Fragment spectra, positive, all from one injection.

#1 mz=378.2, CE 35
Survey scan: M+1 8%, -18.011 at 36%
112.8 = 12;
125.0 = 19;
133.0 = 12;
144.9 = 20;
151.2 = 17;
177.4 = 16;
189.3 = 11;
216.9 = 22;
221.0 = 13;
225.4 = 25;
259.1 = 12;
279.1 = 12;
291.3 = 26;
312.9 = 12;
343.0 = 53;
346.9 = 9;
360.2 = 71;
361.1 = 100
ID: Tentative composition C18H36NO7+. This spectrum alone may not be enough to confirm it. Observed at 68.7 min.

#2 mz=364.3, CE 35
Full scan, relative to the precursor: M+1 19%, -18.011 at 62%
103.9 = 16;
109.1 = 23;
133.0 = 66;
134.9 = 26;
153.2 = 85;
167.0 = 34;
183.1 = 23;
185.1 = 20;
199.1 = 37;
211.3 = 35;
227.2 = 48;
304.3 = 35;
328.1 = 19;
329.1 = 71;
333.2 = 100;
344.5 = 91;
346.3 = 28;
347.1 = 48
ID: Tentative composition C18H38NO6+. This spectrum alone may not be enough to confirm it. Observed at 68.9 min.

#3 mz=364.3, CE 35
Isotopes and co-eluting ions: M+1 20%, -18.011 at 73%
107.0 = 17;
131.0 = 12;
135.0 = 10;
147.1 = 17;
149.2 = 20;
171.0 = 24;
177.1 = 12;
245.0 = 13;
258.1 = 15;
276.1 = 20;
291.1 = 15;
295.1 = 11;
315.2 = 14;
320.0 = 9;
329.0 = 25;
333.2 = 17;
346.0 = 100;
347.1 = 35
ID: Tentative composition C18H38NO6+. This spectrum alone may not be enough to confirm it. Observed at 69.4 min.

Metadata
MS platform: LTQ-FT (Thermo Fisher Scientific)
Sample: blank injection
Study: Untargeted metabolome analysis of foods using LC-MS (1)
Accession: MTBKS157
